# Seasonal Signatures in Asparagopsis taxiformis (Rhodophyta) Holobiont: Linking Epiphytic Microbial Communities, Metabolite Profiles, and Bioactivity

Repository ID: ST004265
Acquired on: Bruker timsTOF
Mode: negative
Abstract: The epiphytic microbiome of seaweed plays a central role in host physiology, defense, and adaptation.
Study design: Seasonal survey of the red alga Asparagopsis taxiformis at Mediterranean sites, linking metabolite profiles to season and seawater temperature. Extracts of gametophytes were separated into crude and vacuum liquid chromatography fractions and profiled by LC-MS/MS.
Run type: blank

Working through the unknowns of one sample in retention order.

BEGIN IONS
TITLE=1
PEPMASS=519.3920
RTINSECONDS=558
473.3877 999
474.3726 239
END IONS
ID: Tentative composition C28H55O8-. A better scan would help confirm this.

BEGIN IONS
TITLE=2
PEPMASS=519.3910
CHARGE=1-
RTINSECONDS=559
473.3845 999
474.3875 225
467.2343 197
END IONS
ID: Tentative composition C28H55O8-. Estimated probability 0.79.
Assigned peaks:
m/z 473.3845 C27H53O6- (CH2O2 lost)

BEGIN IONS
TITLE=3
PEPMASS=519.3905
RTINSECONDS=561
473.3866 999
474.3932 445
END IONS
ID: Tentative composition C28H55O8-. Estimated probability 0.72.
Assigned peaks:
m/z 473.3866 C27H53O6- (CH2O2 lost)

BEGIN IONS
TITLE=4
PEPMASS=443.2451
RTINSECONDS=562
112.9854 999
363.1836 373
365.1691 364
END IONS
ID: Ion formula C26H35O6-; adduct and structure open. A better scan would help confirm this. Some main peaks are unassigned, so the spectrum may be mixed.

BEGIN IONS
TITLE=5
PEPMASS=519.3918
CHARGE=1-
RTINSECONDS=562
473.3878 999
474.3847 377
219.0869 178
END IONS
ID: Tentative composition C28H55O8-. A better scan would help confirm this.

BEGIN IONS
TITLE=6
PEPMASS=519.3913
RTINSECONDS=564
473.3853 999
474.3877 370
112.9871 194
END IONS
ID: Ion formula C28H55O8-; adduct and structure open. A better scan would help confirm this. Estimated probability 0.91.
Assigned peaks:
m/z 473.3853 C27H53O6- (CH2O2 lost)
m/z 112.9871 C4HO4-

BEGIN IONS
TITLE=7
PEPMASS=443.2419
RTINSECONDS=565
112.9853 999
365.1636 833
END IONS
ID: Tentative composition C20H40ClO8-. Another ion of the same compound would help confirm this. Some main peaks are unassigned, so the spectrum may be mixed.

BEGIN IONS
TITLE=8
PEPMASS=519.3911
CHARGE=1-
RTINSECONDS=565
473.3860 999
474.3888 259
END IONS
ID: Tentative composition C28H55O8-. Estimated probability 0.72.
Assigned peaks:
m/z 473.3860 C27H53O6- (CH2O2 lost)
